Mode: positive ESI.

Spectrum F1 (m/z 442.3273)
1. [57.0705, 9] [C4H9+]
2. [74.0970, 100] [C4H12N+]
3. [110.0965, 4]
4. [111.0804, 5] [C7H11O+]
5. [114.0917, 31] [C6H12NO+]
6. [128.1077, 3]
7. [199.1111, 2]
8. [210.1490, 8] [C12H20NO2+]
9. [218.9269, 6]
10. [238.1439, 20] [C13H20NO3+]
11. [242.1375, 4]
12. [343.1140, 2]
13. [369.2376, 8]
14. [407.1295, 2]
ID: Ion formula probably C23H44N3O5+. This ion alone may not settle the call. It comes off at 281 s.

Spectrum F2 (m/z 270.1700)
1. [55.0549, 5] [C4H7+]
2. [67.0549, 21] [C5H7+]
3. [83.0497, 5] [C5H7O+]
4. [93.0704, 13] [C7H9+]
5. [110.0968, 18] [C7H12N+]
6. [111.0443, 19] [C6H7O2+]
7. [111.0807, 31] [C7H11O+]
8. [115.0756, 9] [C6H11O2+]
9. [128.1071, 45] [C7H14NO+]
10. [129.0547, 4] [C6H9O3+]
11. [143.0706, 4]
12. [176.1433, 4]
13. [210.1488, 100] [C12H20NO2+]
14. [238.1436, 78] [C13H20NO3+]
ID: Likely formula C14H23NO4 ([M+H]+, ion C14H24NO4+). It comes off at 311 s.

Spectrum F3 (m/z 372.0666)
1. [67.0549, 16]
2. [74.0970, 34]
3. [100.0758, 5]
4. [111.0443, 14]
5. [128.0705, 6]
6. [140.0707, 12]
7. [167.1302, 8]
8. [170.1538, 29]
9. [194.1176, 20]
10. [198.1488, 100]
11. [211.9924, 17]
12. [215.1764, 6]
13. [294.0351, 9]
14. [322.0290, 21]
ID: Low-mass fragments fit 140.0707 C7H10NO2+, 128.0705 C6H10NO2+, 111.0443 C6H7O2+, 74.0970 C4H12N+. No formula scored well. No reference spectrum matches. It comes off at 285 s.

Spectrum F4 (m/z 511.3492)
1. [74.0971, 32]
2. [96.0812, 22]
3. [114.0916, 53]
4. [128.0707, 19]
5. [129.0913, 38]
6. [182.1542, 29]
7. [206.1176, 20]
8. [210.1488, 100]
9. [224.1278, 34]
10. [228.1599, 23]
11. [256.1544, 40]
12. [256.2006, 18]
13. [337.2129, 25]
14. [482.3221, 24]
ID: Low-mass fragments fit 129.0913 C7H13O2+, 128.0707 C6H10NO2+, 114.0916 C6H12NO+, 96.0812 C6H10N+, 74.0971 C4H12N+. Candidate ion formulas, none certain: C26H47N4O6+ (score 0.17, explains 83%). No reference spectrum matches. It comes off at 304 s.

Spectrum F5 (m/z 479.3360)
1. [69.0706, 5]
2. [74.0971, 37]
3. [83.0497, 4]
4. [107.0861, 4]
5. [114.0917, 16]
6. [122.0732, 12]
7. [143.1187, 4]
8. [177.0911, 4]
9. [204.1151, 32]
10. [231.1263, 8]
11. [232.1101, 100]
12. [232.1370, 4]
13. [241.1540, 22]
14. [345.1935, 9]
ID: Low-mass fragments fit 114.0917 C6H12NO+, 74.0971 C4H12N+. No formula scored well. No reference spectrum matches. It comes off at 310 s.

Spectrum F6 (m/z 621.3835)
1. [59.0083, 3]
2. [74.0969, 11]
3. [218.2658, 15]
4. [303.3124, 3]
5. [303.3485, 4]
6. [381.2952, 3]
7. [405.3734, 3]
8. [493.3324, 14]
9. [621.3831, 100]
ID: Ion formula C30H54N4NaO8+; adduct and structure open. This ion alone may not settle the call. It comes off at 288 s.

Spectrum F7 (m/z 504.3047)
1. [57.0704, 13] [C4H9+]
2. [74.0970, 100] [C4H12N+]
3. [79.9587, 4]
4. [95.0015, 5]
5. [95.0495, 5] [C6H7O+]
6. [219.2486, 24]
7. [336.3353, 6]
8. [376.2563, 7]
9. [426.4259, 7]
10. [504.3042, 59] [C25H43N3NaO6+ precursor]
ID: Ion formula probably C25H43N3NaO6+. This ion alone may not settle the call. It comes off at 308 s.

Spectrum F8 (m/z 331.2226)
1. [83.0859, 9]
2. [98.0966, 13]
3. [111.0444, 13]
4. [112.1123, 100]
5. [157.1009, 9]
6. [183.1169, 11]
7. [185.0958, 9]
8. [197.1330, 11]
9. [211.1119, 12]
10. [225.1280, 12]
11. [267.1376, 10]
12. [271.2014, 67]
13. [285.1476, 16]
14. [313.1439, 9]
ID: Losses from the precursor: C2H4O2 to 271.2014. Low-mass fragments fit 112.1123 C7H14N+, 111.0444 C6H7O2+, 98.0966 C6H12N+, 83.0859 C6H11+. No formula scored well. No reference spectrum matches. It comes off at 302 s.

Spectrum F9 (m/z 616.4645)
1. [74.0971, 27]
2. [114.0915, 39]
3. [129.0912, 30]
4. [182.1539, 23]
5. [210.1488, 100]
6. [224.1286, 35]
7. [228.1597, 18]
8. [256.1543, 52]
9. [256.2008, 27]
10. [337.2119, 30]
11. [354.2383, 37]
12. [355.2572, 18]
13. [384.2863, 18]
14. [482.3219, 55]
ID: Low-mass fragments fit 129.0912 C7H13O2+, 114.0915 C6H12NO+, 74.0971 C4H12N+. No formula scored well. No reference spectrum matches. It comes off at 304 s.

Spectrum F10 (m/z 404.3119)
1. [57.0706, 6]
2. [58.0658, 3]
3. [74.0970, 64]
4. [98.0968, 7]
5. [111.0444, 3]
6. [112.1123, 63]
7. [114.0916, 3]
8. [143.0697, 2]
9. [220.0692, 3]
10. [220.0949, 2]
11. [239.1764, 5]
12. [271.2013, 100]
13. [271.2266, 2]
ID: Low-mass fragments fit 112.1123 C7H14N+, 98.0968 C6H12N+, 74.0970 C4H12N+. No formula scored well. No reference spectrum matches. It comes off at 302 s.

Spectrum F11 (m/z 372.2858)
1. [69.0706, 3]
2. [71.0862, 3]
3. [74.0970, 18] [C4H12N+]
4. [85.0654, 4] [C5H9O+]
5. [88.1126, 14] [C5H14N+]
6. [96.0811, 2]
7. [114.0916, 19] [C6H12NO+]
8. [170.1539, 47] [C10H20NO+]
9. [184.1702, 2]
10. [197.1647, 12] [C11H21N2O+]
11. [198.1488, 100] [C11H20NO2+]
12. [224.1279, 2]
13. [241.1547, 10] [C12H21N2O3+]
14. [311.2323, 4]
ID: Ion formula probably C19H38N3O4+. May be an in-source fragment. It comes off at 309 s.

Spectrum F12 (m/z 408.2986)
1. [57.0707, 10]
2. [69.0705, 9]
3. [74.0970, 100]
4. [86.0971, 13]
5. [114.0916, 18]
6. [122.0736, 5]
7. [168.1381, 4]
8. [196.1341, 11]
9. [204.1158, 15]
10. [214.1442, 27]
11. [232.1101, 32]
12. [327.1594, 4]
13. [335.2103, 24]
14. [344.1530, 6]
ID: Low-mass fragments fit 114.0916 C6H12NO+, 86.0971 C5H12N+, 74.0970 C4H12N+, 69.0705 C5H9+. No formula scored well. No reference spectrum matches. It comes off at 297 s.

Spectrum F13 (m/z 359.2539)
1. [57.0706, 8] [C4H9+]
2. [74.0971, 73] [C4H12N+]
3. [111.0443, 7] [C6H7O2+]
4. [126.0916, 100] [C7H12NO+]
5. [157.1011, 6] [C12H13+]
6. [225.1273, 6]
7. [239.1070, 5]
8. [253.1226, 6]
9. [254.1381, 9]
10. [267.1381, 7]
11. [285.1490, 6]
12. [286.1648, 10] [C14H24NO5+]
13. [313.1431, 8]
14. [341.1389, 6]
ID: Likely formula C18H34N2O5 ([M+H]+, ion C18H35N2O5+). Class: Fatty Acyls. A better scan would help confirm this. It comes off at 293 s.

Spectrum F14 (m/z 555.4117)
1. [74.0970, 34] [C4H12N+]
2. [100.1127, 16] [C6H14N+]
3. [111.0808, 15] [C7H11O+]
4. [128.0703, 10] [C6H10NO2+]
5. [128.1069, 13] [C7H14NO+]
6. [182.1538, 22] [C11H20NO+]
7. [210.1488, 100] [C12H20NO2+]
8. [218.1180, 19] [C13H16NO2+]
9. [228.1590, 14]
10. [238.1437, 56] [C13H20NO3+]
11. [337.2115, 19]
12. [355.2220, 14]
13. [464.3120, 16]
14. [482.3185, 19]
ID: Ion formula probably C29H55N4O6+. This ion alone may not settle the call. It comes off at 307 s.

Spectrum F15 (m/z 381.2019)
1. [74.0970, 25] [C4H12N+]
2. [154.0499, 27] [C7H8NO3+]
3. [157.1012, 8] [C12H13+]
4. [166.0499, 100] [C8H8NO3+]
5. [189.0903, 8]
6. [215.1068, 9] [C14H15O2+]
7. [229.1220, 10] [C15H17O2+]
8. [236.1279, 27] [C13H18NO3+]
9. [257.1162, 8]
10. [271.1322, 13]
11. [289.1430, 8]
12. [299.1272, 8]
13. [317.1377, 11]
14. [363.1891, 14]
ID: Likely formula C19H28N2O6 ([M+H]+, ion C19H29N2O6+). It comes off at 286 s.

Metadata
Source given for the study: environmental samples
Mass spectrometer: Q Exactive
Study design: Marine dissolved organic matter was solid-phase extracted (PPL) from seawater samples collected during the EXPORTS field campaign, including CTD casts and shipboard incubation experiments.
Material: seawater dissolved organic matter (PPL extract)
Setting: shipboard incubation experiment
Method: LC-MS/MS positive mode, Q Exactive
Dataset: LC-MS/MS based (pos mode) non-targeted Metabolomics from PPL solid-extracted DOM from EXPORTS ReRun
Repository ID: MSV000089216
